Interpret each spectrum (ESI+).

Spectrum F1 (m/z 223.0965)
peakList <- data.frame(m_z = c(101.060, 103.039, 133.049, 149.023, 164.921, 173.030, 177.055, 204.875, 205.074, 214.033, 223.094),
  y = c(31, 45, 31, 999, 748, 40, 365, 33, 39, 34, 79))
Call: Likely Diethyl phthalate, CCOC(=O)c1ccccc1C(=O)OCC (C12H14O4, [M+H]+). Confidence 0.78. RT = 368 s.
Ranked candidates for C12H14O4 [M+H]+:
- Diethyl phthalate, CCOC(=O)c1ccccc1C(=O)OCC 0.78
- other 0.22
Peak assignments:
- 103.039: C4H7O3+
- 149.023: C8H5O3+ (loss of C4H10O)
- 177.055: C10H9O3+ (loss of C2H6O)
- 223.094: precursor

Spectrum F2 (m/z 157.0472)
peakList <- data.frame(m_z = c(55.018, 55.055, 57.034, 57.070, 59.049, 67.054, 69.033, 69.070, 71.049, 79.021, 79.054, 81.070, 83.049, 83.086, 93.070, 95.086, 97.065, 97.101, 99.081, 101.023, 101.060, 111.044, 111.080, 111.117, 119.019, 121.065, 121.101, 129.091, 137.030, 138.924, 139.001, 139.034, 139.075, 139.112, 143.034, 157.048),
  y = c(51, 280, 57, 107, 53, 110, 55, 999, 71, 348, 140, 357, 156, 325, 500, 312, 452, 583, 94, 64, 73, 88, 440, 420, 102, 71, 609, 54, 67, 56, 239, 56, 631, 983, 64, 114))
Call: Ion formula probably C5H10NaO4+. Some main peaks are unassigned, so the spectrum may be mixed. RT = 369 s

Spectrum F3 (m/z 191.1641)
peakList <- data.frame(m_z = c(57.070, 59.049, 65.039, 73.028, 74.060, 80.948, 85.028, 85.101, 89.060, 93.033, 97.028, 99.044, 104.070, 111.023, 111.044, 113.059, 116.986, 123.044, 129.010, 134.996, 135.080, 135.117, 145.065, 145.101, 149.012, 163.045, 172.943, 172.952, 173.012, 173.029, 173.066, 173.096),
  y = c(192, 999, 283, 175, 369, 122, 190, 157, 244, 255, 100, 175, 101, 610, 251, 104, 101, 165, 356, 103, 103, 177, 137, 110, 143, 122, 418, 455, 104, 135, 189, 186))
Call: C10H23O3+; most likely C10H22O3 as [M+H]+. No structure assigned. RT = 369 s

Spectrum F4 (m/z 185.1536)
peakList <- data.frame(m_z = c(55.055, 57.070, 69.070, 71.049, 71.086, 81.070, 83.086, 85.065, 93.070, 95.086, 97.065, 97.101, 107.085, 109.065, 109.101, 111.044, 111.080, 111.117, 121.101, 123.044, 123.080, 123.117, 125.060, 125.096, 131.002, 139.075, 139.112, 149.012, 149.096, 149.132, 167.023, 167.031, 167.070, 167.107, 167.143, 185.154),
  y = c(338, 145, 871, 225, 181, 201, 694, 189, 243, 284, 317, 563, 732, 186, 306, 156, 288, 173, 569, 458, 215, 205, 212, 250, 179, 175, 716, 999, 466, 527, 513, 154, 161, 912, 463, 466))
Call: Composition C11H21O2+; not identified further. Confidence 1.00. RT = 369 s.
Peak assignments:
- 55.055: C4H7+
- 57.070: C4H9+
- 69.070: C5H9+
- 71.049: C4H7O+
- 71.086: C5H11+
- 81.070: C6H9+
- 83.086: C6H11+
- 85.065: C5H9O+
- 93.070: C7H9+ (loss of C4H12O2)
- 95.086: C7H11+ (loss of C4H10O2)
- 97.065: C6H9O+ (loss of C5H12O)
- 97.101: C7H13+ (loss of C4H8O2)
- 107.085: C8H11+ (loss of C3H10O2)
- 109.101: C8H13+ (loss of C3H8O2)
- 111.080: C7H11O+ (loss of C4H10O)
- 111.117: C8H15+ (loss of C3H6O2)
- 121.101: C9H13+ (loss of C2H8O2)
- 123.080: C8H11O+ (loss of C3H10O)
- 123.117: C9H15+ (loss of C2H6O2)
- 125.096: C8H13O+ (loss of C3H8O)
- 139.112: C9H15O+ (loss of C2H6O)
- 149.132: C11H17+ (loss of 2 H2O)
- 167.143: C11H19O+ (loss of H2O)
- 185.154: precursor

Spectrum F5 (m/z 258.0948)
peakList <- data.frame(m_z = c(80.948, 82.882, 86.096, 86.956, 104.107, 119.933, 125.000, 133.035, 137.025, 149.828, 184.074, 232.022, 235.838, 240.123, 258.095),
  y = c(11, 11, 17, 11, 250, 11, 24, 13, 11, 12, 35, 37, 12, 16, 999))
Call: Tentatively Methyl 2-acetamido-2-deoxy-glucopyranoside, COC1OC(CO)C(O)C(O)C1NC(C)=O or a related isomer (C9H17NO6, [M+Na]+). Likely class: Organooxygen compounds. Another ion of the same compound would help confirm this. Confidence 0.57. RT = 370 s.
Peak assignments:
- 86.096: C5H12N+
- 104.107: C5H14NO+
- 184.074: C9H12O4+•
- 258.095: precursor

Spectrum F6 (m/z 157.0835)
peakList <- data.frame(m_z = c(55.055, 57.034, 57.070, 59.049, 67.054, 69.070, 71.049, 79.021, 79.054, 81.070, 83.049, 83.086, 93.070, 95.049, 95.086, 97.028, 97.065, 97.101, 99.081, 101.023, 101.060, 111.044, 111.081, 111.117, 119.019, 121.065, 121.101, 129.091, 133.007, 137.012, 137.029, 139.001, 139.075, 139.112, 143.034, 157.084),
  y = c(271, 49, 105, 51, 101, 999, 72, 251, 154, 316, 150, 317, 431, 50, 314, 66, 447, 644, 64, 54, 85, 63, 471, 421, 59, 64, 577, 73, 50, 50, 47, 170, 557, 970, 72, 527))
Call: C6H14NaO3+; most likely C6H14O3 as [M+Na]+. No structure assigned. RT = 371 s

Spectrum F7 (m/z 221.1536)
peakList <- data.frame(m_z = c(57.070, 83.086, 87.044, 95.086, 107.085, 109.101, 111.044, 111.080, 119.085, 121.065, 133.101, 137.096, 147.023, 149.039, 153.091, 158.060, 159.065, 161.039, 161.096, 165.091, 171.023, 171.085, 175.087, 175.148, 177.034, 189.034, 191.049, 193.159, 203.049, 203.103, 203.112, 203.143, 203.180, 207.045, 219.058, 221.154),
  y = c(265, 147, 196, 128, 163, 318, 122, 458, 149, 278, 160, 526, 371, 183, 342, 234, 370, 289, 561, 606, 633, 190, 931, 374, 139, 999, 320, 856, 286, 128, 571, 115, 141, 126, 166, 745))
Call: C14H21O2+; most likely C14H20O2 as [M+H]+. No structure assigned. RT = 372 s

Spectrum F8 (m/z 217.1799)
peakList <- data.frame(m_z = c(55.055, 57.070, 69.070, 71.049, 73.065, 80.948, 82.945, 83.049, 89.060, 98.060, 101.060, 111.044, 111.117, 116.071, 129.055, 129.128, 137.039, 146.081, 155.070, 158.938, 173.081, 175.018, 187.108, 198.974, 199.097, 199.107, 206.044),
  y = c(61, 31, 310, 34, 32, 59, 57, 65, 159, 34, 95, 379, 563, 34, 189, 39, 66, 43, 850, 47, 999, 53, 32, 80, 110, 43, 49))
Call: C12H25O3+; most likely C12H24O3 as [M+H]+. No structure assigned. RT = 372 s

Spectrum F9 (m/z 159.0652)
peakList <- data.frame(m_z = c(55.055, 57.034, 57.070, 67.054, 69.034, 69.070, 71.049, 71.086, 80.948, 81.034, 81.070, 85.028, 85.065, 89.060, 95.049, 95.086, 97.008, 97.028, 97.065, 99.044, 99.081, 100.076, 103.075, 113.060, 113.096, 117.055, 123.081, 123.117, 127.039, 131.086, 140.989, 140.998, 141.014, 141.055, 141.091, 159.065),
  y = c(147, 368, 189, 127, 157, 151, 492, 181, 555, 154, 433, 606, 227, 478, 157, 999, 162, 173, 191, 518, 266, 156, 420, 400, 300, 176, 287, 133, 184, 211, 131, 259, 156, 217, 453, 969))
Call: C7H11O4+; most likely C7H10O4 as [M+H]+. No structure assigned. Confidence 0.90. RT = 373 s.
Peak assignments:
- 55.055: C4H7+
- 57.034: C3H5O+
- 57.070: C4H9+
- 67.054: C5H7+ (loss of C2H4O4)
- 69.034: C4H5O+ (loss of C3H6O3)
- 69.070: C5H9+ (loss of C2H2O4)
- 71.049: C4H7O+ (loss of C3H4O3)
- 71.086: C5H11+ (loss of C2O4)
- 81.034: C5H5O+ (loss of C2H6O3)
- 81.070: C6H9+ (loss of CH2O4)
- 85.028: C4H5O2+ (loss of C3H6O2)
- 85.065: C5H9O+ (loss of C2H2O3)
- 89.060: C4H9O2+ (loss of C3H2O2)
- 95.049: C6H7O+ (loss of CH2O2 + H2O)
- 97.028: C5H5O2+ (loss of C2H6O2)
- 97.065: C6H9O+ (loss of CH2O3)
- 99.044: C5H7O2+ (loss of C2H4O2)
- 103.075: C5H11O2+ (loss of C2O2)
- 113.060: C6H9O2+ (loss of CH2O2)
- 117.055: C5H9O3+ (loss of C2H2O)
- 127.039: C6H7O3+ (loss of CH4O)
- 141.055: C7H9O3+ (loss of H2O)
- 159.065: precursor

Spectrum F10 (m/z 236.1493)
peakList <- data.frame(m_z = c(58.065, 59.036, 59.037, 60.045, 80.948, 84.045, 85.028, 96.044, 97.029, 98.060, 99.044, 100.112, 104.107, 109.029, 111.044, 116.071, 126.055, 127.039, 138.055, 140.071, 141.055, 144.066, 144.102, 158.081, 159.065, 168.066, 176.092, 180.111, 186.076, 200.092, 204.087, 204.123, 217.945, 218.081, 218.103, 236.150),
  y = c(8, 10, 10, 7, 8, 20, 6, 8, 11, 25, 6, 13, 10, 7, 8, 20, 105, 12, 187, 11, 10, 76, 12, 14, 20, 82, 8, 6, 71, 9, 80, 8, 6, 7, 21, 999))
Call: Small ions: 144.102 C7H14NO2+, 116.071 C5H10NO2+, 104.107 C5H14NO+, 100.112 C6H14N+. RT = 373 s

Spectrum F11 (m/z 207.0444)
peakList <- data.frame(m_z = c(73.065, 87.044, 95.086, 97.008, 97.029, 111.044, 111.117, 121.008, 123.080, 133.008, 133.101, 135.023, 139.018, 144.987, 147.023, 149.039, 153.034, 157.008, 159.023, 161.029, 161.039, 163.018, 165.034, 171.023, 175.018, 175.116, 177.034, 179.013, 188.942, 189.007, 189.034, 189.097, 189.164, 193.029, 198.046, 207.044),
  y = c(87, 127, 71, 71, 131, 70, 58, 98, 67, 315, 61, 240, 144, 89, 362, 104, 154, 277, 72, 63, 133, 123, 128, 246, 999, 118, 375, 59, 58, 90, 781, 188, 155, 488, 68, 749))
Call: Neutral losses: H2O to 189.034, CH2O to 177.034, CH4O to 175.018, C2H4O2 to 147.023. Small ions: 111.044 C6H7O2+, 97.029 C5H5O2+, 87.044 C4H7O2+, 73.065 C4H9O+. RT = 374 s

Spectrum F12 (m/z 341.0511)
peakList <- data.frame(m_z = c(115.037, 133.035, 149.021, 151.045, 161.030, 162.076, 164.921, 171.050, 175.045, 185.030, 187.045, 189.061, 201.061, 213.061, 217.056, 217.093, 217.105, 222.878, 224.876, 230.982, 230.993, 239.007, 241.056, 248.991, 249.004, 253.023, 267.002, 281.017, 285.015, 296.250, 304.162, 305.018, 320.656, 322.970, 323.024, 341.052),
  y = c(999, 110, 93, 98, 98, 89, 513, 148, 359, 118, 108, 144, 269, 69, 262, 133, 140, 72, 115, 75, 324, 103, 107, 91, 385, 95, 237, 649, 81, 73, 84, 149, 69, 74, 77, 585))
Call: Ion formula probably C9H18NaO10S+. Confidence 0.53. RT = 375 s.
Peak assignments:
- 115.037: C3H8NaO3+
- 171.050: C4H11O7+
- 185.030: C4H9O8+
- 187.045: C4H11O8+
- 201.061: C5H13O8+
- 213.061: C6H13O8+
- 217.056: C5H13O9+
- 217.105: C8H18NaO5+
- 241.056: C7H13O9+ (loss of C2H5NaOS)
- 248.991: C4H9O10S+ (loss of C5H9Na)
- 249.004: C6H10NaO7S+ (loss of C3H8O3)
- 341.052: precursor

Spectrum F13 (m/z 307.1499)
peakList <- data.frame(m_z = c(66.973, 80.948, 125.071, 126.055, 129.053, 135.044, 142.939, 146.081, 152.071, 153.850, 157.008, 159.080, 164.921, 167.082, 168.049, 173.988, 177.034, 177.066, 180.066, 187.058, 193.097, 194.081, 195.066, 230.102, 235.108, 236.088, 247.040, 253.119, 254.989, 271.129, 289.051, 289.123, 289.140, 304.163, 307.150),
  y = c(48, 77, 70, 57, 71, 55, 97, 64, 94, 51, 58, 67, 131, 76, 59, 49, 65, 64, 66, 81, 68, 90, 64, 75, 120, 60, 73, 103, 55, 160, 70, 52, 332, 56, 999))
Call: C12H23N2O7+; most likely C12H22N2O7 as [M+H]+. No structure assigned. Confidence 0.71. RT = 376 s.
Ranked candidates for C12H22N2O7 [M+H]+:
- CC(=O)NC1C(O)CC(O)(C(C)=O)OC1C(O)C(O)CN 0.10
- other 0.90
Peak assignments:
- 125.071: C6H9N2O+
- 126.055: C6H8NO2+
- 135.044: C8H7O2+
- 146.081: C6H12NO3+
- 152.071: C8H10NO2+
- 159.080: C11H11O+
- 167.082: C8H11N2O2+
- 177.066: C9H9N2O2+
- 180.066: C9H10NO3+
- 193.097: C10H13N2O2+
- 194.081: C10H12NO3+
- 195.066: C10H11O4+
- 230.102: C10H16NO5+ (loss of C2H7NO2)
- 235.108: C12H15N2O3+ (loss of H8O4)
- 253.119: C12H17N2O4+ (loss of 3 H2O)
- 271.129: C12H19N2O5+ (loss of 2 H2O)
- 289.140: C12H21N2O6+ (loss of H2O)
- 307.150: precursor

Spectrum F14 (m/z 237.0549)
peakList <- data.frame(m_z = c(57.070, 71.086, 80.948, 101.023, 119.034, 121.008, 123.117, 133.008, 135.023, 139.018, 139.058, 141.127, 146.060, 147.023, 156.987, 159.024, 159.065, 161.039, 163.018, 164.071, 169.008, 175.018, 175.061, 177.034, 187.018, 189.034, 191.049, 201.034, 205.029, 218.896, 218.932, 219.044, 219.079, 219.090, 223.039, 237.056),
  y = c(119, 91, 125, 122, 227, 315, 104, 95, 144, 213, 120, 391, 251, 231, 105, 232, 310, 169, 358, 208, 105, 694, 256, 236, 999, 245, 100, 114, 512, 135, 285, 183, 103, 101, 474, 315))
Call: Likely metal adduct ion. Confidence 0.55. RT = 377 s

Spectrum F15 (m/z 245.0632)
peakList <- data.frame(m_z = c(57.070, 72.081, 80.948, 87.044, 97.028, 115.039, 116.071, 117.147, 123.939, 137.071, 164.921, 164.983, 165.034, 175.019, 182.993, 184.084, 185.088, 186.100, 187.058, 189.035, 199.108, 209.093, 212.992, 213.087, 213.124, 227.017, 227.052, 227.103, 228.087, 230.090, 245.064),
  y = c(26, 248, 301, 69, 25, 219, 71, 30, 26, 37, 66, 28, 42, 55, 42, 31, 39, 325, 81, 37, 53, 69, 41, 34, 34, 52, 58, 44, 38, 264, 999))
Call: Neutral losses: H2O to 227.052. Small ions: 137.071 C7H9N2O+, 115.039 C5H7O3+, 87.044 C4H7O2+, 57.070 C4H9+. RT = 377 s

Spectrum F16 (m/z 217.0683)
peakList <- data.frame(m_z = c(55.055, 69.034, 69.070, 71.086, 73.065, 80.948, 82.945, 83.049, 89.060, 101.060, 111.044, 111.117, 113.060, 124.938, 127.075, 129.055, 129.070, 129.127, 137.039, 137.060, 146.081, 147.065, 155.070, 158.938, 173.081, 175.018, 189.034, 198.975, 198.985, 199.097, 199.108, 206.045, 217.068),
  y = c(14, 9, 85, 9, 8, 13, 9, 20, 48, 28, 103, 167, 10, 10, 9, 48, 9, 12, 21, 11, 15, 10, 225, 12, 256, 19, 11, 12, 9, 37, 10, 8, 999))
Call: Ion formula probably C7H14NaO6+. Another ion of the same compound would help confirm this. RT = 377 s

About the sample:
Listed for the study as a whole: Synechococcus, environmental samples
MS platform: Q Exactive HF
Preparation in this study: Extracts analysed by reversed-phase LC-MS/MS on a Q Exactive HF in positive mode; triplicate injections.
Method: positive mode LC-MS/MS, Q Exactive HF
Data set: DOM Interlab-LCMS 2021 - Lab24
Tags: InterLab Study, DOM
